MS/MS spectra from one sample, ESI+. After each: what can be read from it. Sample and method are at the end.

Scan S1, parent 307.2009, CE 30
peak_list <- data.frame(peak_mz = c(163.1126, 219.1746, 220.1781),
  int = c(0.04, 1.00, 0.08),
  ann = c("C11H15O+", "C15H23O+ (loss of C2H4N2O2)", NA))
ID: Ion C17H27N2O3+, likely [M+H]+ of C17H26N2O3; structure open. This ion alone may not settle the call. Confidence 0.73. Retention time: 940 s.

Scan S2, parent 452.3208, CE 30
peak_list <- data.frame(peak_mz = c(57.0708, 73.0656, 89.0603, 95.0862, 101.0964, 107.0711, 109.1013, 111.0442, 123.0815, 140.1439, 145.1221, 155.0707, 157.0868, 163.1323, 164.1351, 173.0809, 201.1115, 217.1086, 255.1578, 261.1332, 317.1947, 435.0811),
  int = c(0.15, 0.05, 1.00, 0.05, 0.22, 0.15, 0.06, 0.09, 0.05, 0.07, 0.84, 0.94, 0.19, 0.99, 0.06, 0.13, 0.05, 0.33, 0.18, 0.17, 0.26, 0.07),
  ann = c("C4H9+", "C4H9O+", "C4H9O2+", "C7H11+", "C6H13O+", "C4H11O3+", "C8H13+", "C6H7O2+", "C8H11O+", NA, "C8H17O2+", "C8H11O3+", "C8H13O3+", NA, NA, "C8H13O4+", NA, "C10H17O5+", NA, NA, NA, NA))
ID: Likely Bis[2-(2-butoxyethoxy)ethyl] hexandioate, CCCCOCCOCCOC(=O)CCCCC(=O)OCCOCCOCCCC (C22H42O8, [M+NH4]+). Confidence 0.70. Retention time: 931 s.
Possible structures for C22H42O8 [M+NH4]+ (probability): 0.70 Bis[2-(2-butoxyethoxy)ethyl] hexandioate, CCCCOCCOCCOC(=O)CCCCC(=O)OCCOCCOCCCC; 0.03 bis[2-(2-butoxyethoxy)ethyl] 2-propylpropanedioate, CCCCOCCOCCOC(=O)C(CCC)C(=O)OCCOCCOCCCC; 0.27 none of these

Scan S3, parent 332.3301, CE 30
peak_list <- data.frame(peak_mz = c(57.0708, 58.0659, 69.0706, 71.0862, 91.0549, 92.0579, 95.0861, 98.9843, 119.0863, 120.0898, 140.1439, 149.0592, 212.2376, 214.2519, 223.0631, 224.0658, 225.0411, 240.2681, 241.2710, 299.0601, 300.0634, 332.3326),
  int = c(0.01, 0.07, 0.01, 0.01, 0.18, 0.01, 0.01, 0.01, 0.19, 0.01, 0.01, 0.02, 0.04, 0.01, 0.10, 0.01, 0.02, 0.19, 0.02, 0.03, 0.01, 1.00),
  ann = c(NA, "C3H8N+", NA, NA, "C7H7+", NA, "C7H11+", NA, "C9H11+", NA, NA, NA, "C14H30N+", NA, NA, NA, NA, NA, NA, NA, NA, "precursor"))
ID: Tentatively dodecyl-[(4-ethylphenyl)methyl]-dimethylazanium, CCCCCCCCCCCC[N+](C)(C)Cc1ccc(CC)cc1 or a related isomer (C23H42N, [M]+). Class: Benzene and substituted derivatives. A better scan would help confirm this. Confidence 0.67. Retention time: 935 s.
Possible structures for C23H42N [M]+ (probability): 0.67 dodecyl-[(4-ethylphenyl)methyl]-dimethylazanium, CCCCCCCCCCCC[N+](C)(C)Cc1ccc(CC)cc1; 0.33 none of these

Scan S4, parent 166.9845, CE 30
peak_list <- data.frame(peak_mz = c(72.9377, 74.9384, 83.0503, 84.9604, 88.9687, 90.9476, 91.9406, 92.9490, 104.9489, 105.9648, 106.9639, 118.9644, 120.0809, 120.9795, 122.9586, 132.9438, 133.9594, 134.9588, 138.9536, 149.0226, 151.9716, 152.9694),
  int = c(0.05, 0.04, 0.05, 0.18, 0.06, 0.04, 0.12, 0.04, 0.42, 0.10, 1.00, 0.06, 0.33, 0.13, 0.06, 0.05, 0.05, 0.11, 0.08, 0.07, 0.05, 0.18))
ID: Likely inorganic or metal-containing ion. Confidence 0.80. Retention time: 934 s.

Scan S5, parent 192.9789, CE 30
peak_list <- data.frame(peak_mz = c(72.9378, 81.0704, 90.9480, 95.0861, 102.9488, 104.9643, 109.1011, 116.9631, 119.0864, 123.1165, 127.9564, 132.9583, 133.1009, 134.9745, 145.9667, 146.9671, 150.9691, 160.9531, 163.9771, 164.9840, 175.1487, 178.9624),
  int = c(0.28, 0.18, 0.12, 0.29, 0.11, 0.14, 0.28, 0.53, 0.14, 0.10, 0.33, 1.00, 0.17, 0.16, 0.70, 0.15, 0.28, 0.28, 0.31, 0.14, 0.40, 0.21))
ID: Likely inorganic or metal-containing ion. Confidence 0.80. Retention time: 934 s.

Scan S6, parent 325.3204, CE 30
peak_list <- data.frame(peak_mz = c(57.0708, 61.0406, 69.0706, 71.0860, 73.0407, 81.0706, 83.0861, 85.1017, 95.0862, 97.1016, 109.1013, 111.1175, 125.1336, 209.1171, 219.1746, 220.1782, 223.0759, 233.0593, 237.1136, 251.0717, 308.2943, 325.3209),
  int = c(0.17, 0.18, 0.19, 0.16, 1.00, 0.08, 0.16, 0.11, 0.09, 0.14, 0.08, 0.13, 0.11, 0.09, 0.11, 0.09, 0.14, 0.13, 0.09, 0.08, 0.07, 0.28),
  ann = c("C4H9+", NA, "C5H9+", "C5H11+", "C2H5N2O+", "C6H9+", "C6H11+", "C6H13+", "C7H11+", "C7H13+", "C8H13+", "C8H15+", "C9H17+", NA, NA, NA, NA, NA, NA, NA, NA, "precursor"))
ID: Ion formula probably C20H41N2O+. The call may need more than this one scan. Confidence 0.82. Retention time: 929 s.
Possible structures for C20H40N2O [M+H]+ (probability): 0.28 [(Z)-nonadec-9-enyl]urea, CCCCCCCCCC=CCCCCCCCCNC(N)=O; 0.72 none of these

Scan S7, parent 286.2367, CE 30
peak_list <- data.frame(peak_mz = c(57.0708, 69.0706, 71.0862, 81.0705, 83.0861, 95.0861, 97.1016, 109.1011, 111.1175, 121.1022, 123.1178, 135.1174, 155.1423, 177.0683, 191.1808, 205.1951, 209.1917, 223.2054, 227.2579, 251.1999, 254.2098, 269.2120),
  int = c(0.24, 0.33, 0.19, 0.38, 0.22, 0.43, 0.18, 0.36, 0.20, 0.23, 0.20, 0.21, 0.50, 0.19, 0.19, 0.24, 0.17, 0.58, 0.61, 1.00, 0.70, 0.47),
  ann = c("C4H9+", "C5H9+", "C5H11+", "C6H9+", "C6H11+", "C7H11+", "C7H13+", "C8H13+", "C8H15+", "C9H13+", "C9H15+", "C10H15+", NA, NA, "C14H23+ (loss of C2H9NO3)", "C15H25+ (loss of CH7NO3)", NA, "C15H27O+ (loss of CH5NO2)", NA, NA, NA, "C16H29O3+ (loss of NH3)"))
ID: The ion is C16H32NO3+. Confidence 0.94. Retention time: 935 s.

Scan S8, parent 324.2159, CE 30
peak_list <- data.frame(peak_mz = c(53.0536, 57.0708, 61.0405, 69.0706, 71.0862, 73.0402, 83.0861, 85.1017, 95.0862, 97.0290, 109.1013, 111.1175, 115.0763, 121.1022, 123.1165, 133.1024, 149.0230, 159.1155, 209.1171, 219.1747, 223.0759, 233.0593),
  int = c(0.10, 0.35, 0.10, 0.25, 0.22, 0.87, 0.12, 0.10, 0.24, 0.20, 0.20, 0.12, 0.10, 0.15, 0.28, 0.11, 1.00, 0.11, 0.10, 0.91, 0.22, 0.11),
  ann = c(NA, "C4H9+", NA, "C5H9+", "C5H11+", NA, "C6H11+", "C6H13+", "C7H11+", "C5H5O2+", "C8H13+", "C8H15+", "C6H11O2+", "C9H13+", "C9H15+", "C10H13+", "C8H5O3+", NA, "C12H17O3+", "C15H23O+", NA, NA))
ID: Ion formula probably C18H30NO4+. Confidence 0.56. Retention time: 935 s.

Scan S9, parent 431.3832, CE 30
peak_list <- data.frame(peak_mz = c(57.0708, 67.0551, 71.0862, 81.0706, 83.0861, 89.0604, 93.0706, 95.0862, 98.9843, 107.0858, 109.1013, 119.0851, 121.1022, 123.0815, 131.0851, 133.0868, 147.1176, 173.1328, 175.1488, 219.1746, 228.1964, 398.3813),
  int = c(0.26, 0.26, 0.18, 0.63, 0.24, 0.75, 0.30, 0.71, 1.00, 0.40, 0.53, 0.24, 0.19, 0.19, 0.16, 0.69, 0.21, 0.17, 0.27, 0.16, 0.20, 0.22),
  ann = c("C4H9+", "C5H7+", "C5H11+", "C6H9+", "C6H11+", NA, "C7H9+", "C7H11+", NA, "C8H11+", "C8H13+", "C9H11+", "C9H13+", "C8H11O+", "C10H11+", NA, "C11H15+", "C13H17+", "C13H19+", "C15H23O+", "C13H26NO2+", NA))
ID: Ion formula probably C24H51N2O4+. The call may need more than this one scan. Confidence 0.67. Retention time: 937 s.

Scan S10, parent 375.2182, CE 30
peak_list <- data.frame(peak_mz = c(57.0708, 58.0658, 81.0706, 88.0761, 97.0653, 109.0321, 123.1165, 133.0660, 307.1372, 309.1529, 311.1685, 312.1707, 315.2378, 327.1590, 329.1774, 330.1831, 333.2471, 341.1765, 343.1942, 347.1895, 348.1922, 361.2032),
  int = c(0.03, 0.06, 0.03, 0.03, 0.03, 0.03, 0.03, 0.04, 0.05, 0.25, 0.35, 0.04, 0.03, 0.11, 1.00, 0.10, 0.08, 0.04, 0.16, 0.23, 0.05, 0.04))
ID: Losses from the precursor: C2H4 to 347.1895, CH4O to 343.1942, C2H6O to 329.1774. Fragments with one fitting formula: 58.0658 C3H8N+. Formula: undetermined. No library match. Retention time: 937 s.

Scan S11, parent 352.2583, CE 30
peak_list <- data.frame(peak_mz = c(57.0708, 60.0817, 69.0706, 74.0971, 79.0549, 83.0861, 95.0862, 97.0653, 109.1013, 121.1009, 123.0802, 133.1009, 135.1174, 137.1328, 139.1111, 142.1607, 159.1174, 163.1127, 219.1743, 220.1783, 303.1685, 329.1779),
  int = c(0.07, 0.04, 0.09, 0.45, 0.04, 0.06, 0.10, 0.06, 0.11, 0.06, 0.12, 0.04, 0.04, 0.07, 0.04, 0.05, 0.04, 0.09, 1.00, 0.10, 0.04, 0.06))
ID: Tentative formulas, best first: C19H34N3O3+ 0.68. If right, neutral C19H33N3O3, [M+H]+. Under C19H34N3O3+: main product ions: 219.1743 C15H23O+, 163.1127 C11H15O+, 159.1174 C12H15+, 137.1328 C10H17+, 133.1009 C10H13+, 123.0802 C8H11O+, 121.1009 C9H13+, 109.1013 C8H13+, 97.0653 C6H9O+, 95.0862 C7H11+, 83.0861 C6H11+, 74.0971 C4H12N+, 69.0706 C5H9+, 57.0708 C4H9+. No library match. Retention time: 939 s.

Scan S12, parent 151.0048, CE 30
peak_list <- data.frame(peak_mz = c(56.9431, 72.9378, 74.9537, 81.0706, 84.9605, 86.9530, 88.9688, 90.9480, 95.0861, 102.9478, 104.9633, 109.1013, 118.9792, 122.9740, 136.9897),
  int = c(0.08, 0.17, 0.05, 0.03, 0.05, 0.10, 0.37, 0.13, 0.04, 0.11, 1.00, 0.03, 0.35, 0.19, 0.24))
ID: Likely inorganic or metal-containing ion. Confidence 0.80. Retention time: 940 s.

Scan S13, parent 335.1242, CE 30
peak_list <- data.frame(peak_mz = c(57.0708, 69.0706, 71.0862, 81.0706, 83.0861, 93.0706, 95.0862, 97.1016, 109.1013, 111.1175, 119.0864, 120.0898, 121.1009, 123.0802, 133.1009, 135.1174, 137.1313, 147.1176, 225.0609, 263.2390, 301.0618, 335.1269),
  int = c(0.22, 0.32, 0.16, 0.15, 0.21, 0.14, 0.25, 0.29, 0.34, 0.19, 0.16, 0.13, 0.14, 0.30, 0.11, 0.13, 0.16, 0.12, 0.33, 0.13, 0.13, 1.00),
  ann = c("C4H9+", "C5H9+", "C5H11+", "C6H9+", "C6H11+", "C7H9+", "C7H11+", "C7H13+", "C8H13+", "C8H15+", "C9H11+", NA, "C9H13+", "C8H11O+", "C10H13+", "C10H15+", NA, "C11H15+", NA, NA, NA, "precursor"))
ID: [M+Na]+ of C19H20O4; probably Benzyl butyl phthalate, CCCCOC(=O)c1ccccc1C(=O)OCc1ccccc1 or a near isomer. Class: Benzene and substituted derivatives. This ion alone may not settle the call. Confidence 0.87. Retention time: 938 s.

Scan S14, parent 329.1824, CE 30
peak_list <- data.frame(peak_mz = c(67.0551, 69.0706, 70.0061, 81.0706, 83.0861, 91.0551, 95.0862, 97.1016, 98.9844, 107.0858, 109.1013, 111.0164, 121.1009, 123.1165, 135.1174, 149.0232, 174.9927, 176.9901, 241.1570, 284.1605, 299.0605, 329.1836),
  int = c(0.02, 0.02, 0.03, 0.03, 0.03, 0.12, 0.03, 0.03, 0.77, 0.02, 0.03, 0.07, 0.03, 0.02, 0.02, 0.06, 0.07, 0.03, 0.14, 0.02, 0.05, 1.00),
  ann = c(NA, NA, NA, "C6H9+", "C6H11+", "C7H7+", "C7H11+", NA, NA, NA, NA, "C2H4N2NaO2+", "C9H13+", NA, NA, "C8H5O3+", NA, NA, "C15H22NaO+ (loss of C2H4N2O2)", NA, NA, "precursor"))
ID: Ion C17H26N2NaO3+, likely [M+Na]+ of C17H26N2O3; structure open. Confidence 0.79. Retention time: 941 s.

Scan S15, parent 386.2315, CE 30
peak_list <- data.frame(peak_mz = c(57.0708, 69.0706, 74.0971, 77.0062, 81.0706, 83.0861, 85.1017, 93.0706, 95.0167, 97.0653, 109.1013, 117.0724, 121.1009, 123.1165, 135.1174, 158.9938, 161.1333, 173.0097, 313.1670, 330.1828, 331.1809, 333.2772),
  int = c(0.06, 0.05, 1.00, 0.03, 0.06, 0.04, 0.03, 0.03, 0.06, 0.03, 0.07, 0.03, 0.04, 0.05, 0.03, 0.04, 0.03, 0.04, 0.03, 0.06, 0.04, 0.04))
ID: Tentative formulas, best first: C23H32NO4+ 0.80. Under C23H32NO4+: main product ions: 123.1165 C9H15+, 121.1009 C9H13+, 109.1013 C8H13+, 83.0861 C6H11+, 81.0706 C6H9+, 74.0971 C4H12N+, 69.0706 C5H9+, 57.0708 C4H9+. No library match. Retention time: 938 s.

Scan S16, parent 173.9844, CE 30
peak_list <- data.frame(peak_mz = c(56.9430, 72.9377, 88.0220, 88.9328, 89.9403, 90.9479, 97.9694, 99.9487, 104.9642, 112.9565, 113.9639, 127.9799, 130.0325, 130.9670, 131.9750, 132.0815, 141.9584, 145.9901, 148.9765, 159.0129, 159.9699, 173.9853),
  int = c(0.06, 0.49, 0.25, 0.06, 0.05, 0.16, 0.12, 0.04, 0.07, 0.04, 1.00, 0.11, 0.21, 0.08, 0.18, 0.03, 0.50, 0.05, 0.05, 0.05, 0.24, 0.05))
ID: Likely inorganic or metal-containing ion. Confidence 0.80. Retention time: 932 s.

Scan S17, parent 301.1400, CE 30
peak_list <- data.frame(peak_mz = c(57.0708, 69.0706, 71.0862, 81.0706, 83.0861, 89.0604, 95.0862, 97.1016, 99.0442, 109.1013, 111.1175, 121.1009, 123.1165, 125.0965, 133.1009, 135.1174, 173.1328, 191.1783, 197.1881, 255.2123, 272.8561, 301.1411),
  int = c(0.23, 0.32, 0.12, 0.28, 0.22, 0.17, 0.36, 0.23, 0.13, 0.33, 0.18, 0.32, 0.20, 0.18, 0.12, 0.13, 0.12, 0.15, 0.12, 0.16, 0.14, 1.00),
  ann = c("C4H9+", "C5H9+", "C5H11+", "C6H9+", "C6H11+", NA, "C7H11+", "C7H13+", "C5H7O2+", "C8H13+", "C8H15+", "C9H13+", "C9H15+", "C8H13O+", "C10H13+", "C10H15+", "C13H17+", NA, NA, NA, NA, "precursor"))
ID: Ion formula probably C16H22NaO4+. Confidence 0.53. Retention time: 936 s.

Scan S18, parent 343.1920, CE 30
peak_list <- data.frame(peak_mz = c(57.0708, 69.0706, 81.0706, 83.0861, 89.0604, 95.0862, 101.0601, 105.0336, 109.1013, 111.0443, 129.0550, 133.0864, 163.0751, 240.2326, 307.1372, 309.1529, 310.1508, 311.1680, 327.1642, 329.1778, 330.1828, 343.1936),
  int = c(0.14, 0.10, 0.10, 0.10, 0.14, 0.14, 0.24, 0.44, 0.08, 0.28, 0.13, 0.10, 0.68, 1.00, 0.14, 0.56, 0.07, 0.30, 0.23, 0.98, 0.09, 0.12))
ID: Losses from the precursor: CH4O to 311.1680. Fragments with one fitting formula: 133.0864 C6H13O3+, 129.0550 C6H9O3+, 111.0443 C6H7O2+, 109.1013 C8H13+, 101.0601 C5H9O2+, 95.0862 C7H11+, 89.0604 C4H9O2+, 83.0861 C6H11+, 81.0706 C6H9+, 69.0706 C5H9+. Formula: undetermined. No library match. Retention time: 934 s.

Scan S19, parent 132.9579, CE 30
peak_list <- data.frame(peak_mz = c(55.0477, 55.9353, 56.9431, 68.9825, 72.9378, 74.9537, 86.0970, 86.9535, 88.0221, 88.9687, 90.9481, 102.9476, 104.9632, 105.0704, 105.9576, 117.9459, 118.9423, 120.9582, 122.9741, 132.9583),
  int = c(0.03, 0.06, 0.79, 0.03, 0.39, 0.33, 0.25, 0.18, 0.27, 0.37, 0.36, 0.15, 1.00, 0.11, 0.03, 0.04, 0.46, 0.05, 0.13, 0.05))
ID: Likely inorganic or metal-containing ion. Confidence 0.80. Retention time: 933 s.

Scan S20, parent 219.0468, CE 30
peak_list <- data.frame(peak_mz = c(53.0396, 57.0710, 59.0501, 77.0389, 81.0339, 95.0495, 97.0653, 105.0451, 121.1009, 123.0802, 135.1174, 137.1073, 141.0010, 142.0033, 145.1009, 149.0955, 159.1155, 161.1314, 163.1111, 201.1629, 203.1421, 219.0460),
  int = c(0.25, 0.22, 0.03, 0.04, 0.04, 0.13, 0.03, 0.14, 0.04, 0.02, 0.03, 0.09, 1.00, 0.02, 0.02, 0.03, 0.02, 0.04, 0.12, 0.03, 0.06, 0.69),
  ann = c("C4H5+", NA, NA, "C6H5+", NA, "C6H7O+", NA, NA, NA, NA, NA, NA, "C6H5O2S+ (loss of C6H6)", NA, NA, NA, NA, NA, NA, NA, NA, "precursor"))
ID: [M+H]+ of C12H10O2S; best candidate, uncertain: Diphenylsulfone, O=S(=O)(c1ccccc1)c1ccccc1. The call may need more than this one scan. Confidence 0.64. Retention time: 936 s.
Possible structures for C12H10O2S [M+H]+ (probability): 0.64 Diphenylsulfone, O=S(=O)(c1ccccc1)c1ccccc1; 0.36 none of these

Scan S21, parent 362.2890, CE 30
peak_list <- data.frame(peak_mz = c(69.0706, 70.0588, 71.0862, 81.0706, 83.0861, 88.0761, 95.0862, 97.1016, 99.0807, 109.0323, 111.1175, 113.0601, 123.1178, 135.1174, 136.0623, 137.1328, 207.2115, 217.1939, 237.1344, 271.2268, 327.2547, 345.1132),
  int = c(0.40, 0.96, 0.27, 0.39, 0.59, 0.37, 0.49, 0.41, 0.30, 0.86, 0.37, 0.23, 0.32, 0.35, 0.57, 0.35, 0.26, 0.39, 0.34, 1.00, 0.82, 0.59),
  ann = c("C5H9+", NA, "C5H11+", "C6H9+", "C6H11+", NA, "C7H11+", "C7H13+", "C6H11O+", NA, "C8H15+", "C6H9O2+", "C9H15+", "C10H15+", NA, "C10H17+", NA, NA, NA, "C16H31O3+ (loss of C3H9NO2)", "C19H35O4+ (loss of H2O + NH3)", NA))
ID: Ion formula probably C19H40NO5+. Confidence 0.58. Retention time: 931 s.

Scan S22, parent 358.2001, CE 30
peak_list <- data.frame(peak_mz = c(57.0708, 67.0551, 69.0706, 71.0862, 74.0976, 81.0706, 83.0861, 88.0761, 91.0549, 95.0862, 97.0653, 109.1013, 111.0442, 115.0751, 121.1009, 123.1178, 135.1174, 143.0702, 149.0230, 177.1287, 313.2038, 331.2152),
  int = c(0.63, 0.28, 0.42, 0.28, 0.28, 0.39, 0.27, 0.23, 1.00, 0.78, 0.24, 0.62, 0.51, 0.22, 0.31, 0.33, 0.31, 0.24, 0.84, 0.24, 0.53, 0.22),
  ann = c("C4H9+", "C5H7+", "C5H9+", "C5H11+", "C4H12N+", "C6H9+", "C6H11+", "C4H10NO+", "C7H7+", "C7H11+", "C6H9O+", "C8H13+", "C6H7O2+", "C6H11O2+", "C9H13+", "C9H15+", "C10H15+", "C7H11O3+", "C8H5O3+", "C12H17O+", "C20H27NO2+•", NA))
ID: Ion formula probably C21H28NO4+. Confidence 0.88. Retention time: 936 s.

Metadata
Organism or sample type: Homo sapiens
Acquired on: Agilent 6545 QTOF
Preparation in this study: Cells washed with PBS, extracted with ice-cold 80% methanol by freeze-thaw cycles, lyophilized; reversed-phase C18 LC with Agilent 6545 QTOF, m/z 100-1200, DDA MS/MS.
Sample metadata: genotype: control (empty vector); material: breast cancer cells; extract: 80% methanol; strain: MDA-MB-231; chromatography: Reversed phase; Agilent InfityLab Poroshell 120 SB-C18 (100 x 2.1mm, 2.7um)
Study: Transcriptional regulation of amino acid metabolism by KDM2B
Repository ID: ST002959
